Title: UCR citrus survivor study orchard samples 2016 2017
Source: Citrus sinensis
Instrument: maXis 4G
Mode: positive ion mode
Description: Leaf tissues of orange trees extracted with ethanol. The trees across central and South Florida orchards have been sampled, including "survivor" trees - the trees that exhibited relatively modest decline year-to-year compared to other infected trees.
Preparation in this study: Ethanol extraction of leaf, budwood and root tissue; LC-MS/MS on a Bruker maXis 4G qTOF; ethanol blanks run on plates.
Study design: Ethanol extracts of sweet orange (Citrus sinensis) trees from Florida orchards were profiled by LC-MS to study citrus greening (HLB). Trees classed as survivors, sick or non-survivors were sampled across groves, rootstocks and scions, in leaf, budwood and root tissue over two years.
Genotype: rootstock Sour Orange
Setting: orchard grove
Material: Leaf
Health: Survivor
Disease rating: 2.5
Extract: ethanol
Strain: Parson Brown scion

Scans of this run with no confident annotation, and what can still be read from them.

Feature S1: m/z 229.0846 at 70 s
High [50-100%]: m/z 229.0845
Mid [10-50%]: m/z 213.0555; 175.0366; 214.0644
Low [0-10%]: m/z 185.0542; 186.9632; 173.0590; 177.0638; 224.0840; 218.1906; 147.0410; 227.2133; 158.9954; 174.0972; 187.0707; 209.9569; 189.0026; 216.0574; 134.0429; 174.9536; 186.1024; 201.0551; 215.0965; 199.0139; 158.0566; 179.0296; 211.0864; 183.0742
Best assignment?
The ion is C14H13O3+. This scan alone may not settle the call.

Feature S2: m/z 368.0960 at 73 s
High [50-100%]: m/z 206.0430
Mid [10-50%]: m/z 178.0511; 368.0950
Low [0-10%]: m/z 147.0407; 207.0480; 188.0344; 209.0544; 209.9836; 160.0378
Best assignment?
Ion C16H18NO9+, likely [M+H]+ of C16H17NO9; structure open. This scan alone may not settle the call.
Fragment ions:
206.0430 = C10H8NO4+
368.0950 = C16H18NO9+ precursor
Structure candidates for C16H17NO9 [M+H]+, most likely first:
Xanthurenate-8-O-glucoside, O=C(O)c1cc(O)c2cccc(OC3OC(CO)C(O)C(O)C3O)c2n1, p=0.16
O=C(O)c1cc(OC2OC(CO)C(O)C(O)C2O)c2cccc(O)c2n1, p=0.03
not listed, p=0.81

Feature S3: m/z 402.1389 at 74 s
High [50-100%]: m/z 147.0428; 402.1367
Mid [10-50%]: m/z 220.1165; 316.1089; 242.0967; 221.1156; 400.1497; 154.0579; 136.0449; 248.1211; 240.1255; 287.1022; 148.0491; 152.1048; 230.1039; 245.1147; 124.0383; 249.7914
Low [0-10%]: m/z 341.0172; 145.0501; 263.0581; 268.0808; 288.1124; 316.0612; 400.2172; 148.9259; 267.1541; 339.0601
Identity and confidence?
Ion C17H24NO10+, likely [M+H]+ of C17H23NO10; structure open. This scan alone may not settle the call.
Fragment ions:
124.0383 = C6H6NO2+
147.0428 = C9H7O2+
152.1048 = C9H14NO+
220.1165 = C9H18NO5+
221.1156 = C13H17O3+
245.1147 = C15H17O3+
268.0808 = C12H14NO6+
316.0612 = C12H14NO9+ (C5H10O lost)
402.1367 = C17H24NO10+ precursor
Structure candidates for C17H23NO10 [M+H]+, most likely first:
CC(C)(OC1OC(COC(=O)c2cc(N)ccc2O)C(O)C(O)C1O)C(=O)O (in silico), p=0.12
not listed, p=0.88

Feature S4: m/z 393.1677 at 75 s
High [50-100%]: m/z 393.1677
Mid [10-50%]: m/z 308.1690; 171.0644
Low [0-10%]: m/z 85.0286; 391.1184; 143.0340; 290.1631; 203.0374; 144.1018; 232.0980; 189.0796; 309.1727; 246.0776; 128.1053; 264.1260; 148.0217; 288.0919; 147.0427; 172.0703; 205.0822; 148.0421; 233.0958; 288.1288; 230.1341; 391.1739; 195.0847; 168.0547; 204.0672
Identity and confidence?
Low-mass fragments fit 144.1018 C7H14NO2+, 85.0286 C4H5O2+.

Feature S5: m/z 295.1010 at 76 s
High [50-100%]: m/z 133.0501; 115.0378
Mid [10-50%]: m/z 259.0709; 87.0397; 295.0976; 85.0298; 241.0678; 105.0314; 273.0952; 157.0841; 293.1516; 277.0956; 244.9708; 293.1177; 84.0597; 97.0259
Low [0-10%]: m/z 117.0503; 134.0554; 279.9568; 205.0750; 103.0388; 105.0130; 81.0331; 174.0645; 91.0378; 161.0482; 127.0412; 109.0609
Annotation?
The ion is C11H19O9+. This scan alone may not settle the call.

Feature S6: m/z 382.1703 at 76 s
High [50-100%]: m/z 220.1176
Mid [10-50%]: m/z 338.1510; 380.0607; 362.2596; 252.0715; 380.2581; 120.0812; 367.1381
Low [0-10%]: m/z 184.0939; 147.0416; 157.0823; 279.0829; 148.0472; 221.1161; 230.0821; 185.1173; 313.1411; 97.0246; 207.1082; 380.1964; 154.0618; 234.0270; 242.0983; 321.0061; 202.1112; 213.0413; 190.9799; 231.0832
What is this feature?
[M+H]+ of C16H23N5O6; a weak lead is Zeatin-o-glucoside, CC(=CCNc1ncnc2nc[nH]c12)COC1OC(CO)C(O)C(O)C1O or something close to it. This scan alone may not settle the call.
Fragment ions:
120.0812 = C8H10N+
220.1176 = C10H14N5O+
221.1161 = C13H17O3+
231.0832 = C10H15O6+
252.0715 = C9H10N5O4+
Structure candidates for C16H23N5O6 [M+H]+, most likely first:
Zeatin-o-glucoside, CC(=CCNc1ncnc2nc[nH]c12)COC1OC(CO)C(O)C(O)C1O, p=0.56
zeatin-7-N-glucoside, CC(=CCNc1ncnc2ncn(C3OC(CO)C(O)C(O)C3O)c12)CO, p=0.04
not listed, p=0.40

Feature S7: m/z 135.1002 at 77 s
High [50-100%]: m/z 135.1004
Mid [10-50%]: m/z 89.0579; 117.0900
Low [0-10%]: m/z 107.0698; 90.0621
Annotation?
Likely 2-(2-Ethoxyethoxy)ethanol, CCOCCOCCO (C6H14O3, [M+H]+). Likely class: Organooxygen compounds.
Fragment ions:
89.0579 = C4H9O2+ (C2H6O lost)
107.0698 = C4H11O3+ (C2H4 lost)
117.0900 = C6H13O2+ (H2O lost)
135.1004 = C6H15O3+ precursor
Structure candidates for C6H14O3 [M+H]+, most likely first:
2-(2-Ethoxyethoxy)ethanol, CCOCCOCCO, p=0.80
not listed, p=0.20

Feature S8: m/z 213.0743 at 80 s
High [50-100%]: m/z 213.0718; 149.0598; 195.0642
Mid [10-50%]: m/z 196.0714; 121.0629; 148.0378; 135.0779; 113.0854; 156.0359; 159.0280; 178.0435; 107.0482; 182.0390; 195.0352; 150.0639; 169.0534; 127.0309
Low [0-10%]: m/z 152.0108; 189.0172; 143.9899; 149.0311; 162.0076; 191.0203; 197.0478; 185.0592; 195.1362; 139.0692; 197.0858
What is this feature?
Tentative composition C10H13O5+. This scan alone may not settle the call.
Fragment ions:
107.0482 = C7H7O+
121.0629 = C8H9O+ (C2H4O4 lost)
135.0779 = C9H11O+ (CH2O4 lost)
149.0598 = C9H9O2+ (CH2O2 + H2O lost)
159.0280 = C6H7O5+ (C4H6 lost)
195.0642 = C10H11O4+ (H2O lost)
213.0718 = C10H13O5+ precursor

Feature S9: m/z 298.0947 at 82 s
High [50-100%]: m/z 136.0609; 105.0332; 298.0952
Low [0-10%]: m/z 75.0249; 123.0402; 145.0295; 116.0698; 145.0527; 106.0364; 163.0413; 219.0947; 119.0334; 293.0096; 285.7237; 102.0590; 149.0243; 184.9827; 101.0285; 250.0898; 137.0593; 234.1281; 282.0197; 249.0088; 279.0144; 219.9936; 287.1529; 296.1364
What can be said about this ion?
Likely 5'-methylthioadenosine, CSCC1OC(n2cnc3c(N)ncnc32)C(O)C1O (C11H15N5O3S, [M+H]+).
Fragment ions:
75.0249 = C3H7S+
105.0332 = C7H5O+
116.0698 = C5H10NO2+
119.0334 = C5H3N4+
136.0609 = C5H6N5+ protonated adenine
145.0295 = C6H9O2S+
145.0527 = C4H9N4S+
163.0413 = C6H11O3S+
298.0952 = C11H16N5O3S+ precursor
Structure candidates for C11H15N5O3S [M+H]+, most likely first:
5'-methylthioadenosine, CSCC1OC(n2cnc3c(N)ncnc32)C(O)C1O, p=0.75
not listed, p=0.25

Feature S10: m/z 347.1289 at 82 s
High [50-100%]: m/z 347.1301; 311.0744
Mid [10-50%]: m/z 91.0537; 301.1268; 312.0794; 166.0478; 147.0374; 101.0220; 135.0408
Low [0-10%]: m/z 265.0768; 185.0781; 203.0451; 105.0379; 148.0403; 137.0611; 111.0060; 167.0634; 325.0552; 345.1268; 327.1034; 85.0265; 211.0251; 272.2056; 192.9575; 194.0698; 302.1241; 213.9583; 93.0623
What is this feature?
Losses from the precursor: C6H12O6 to 167.0634. Low-mass fragments fit 91.0537 C7H7+. Often a marker: 91.0537 (benzyl or tropylium); isomers are possible.

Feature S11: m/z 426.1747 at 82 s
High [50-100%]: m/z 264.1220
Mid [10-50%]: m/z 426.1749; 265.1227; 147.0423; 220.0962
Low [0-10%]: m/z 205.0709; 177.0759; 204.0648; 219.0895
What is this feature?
Ion C20H28NO9+, likely [M+H]+ of C20H27NO9; structure open.
Fragment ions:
147.0423 = C9H7O2+
220.0962 = C12H14NO3+
264.1220 = C14H18NO4+
426.1749 = C20H28NO9+ precursor

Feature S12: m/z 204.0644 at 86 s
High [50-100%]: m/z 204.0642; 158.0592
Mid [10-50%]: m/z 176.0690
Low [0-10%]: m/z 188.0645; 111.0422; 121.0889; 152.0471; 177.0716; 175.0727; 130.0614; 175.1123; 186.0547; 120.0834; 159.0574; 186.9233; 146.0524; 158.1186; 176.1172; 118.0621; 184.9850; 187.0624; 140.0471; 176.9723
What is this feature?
Ion C11H10NO3+, likely [M+H]+ of C11H9NO3; structure open.
Fragment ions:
111.0422 = C6H7O2+ (C5H3NO lost)
140.0471 = C10H6N+ (CH2O2 + H2O lost)
158.0592 = C10H8NO+ (CH2O2 lost)
176.0690 = C10H10NO2+ (CO lost)
186.0547 = C11H8NO2+ (H2O lost)
204.0642 = C11H10NO3+ precursor

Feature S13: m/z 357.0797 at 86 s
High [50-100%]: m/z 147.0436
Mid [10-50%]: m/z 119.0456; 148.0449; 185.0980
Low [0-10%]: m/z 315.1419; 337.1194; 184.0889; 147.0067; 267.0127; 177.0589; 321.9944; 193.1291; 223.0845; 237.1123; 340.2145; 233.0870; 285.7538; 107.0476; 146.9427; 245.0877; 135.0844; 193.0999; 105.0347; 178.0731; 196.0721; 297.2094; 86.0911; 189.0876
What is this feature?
Tentative composition C15H17O10+. This ion alone may not settle the call.
Fragment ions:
107.0476 = C7H7O+
147.0436 = C9H7O2+
267.0127 = C11H7O8+ (C4H10O2 lost)

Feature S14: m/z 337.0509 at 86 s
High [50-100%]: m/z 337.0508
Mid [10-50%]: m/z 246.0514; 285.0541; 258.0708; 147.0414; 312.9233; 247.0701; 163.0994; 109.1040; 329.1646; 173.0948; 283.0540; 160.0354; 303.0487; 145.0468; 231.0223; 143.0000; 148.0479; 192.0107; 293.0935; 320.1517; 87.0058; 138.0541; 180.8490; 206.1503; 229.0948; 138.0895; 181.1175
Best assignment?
Tentative composition C13H14NaO9+. This ion alone may not settle the call.

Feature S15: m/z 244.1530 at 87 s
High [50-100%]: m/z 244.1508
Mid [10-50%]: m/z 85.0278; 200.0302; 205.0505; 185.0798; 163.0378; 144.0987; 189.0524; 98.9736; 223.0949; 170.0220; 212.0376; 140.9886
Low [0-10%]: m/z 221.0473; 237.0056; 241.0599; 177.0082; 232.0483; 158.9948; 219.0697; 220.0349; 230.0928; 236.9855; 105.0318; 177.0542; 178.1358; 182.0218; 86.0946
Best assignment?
Tentative composition C12H22NO4+. This scan alone may not settle the call.
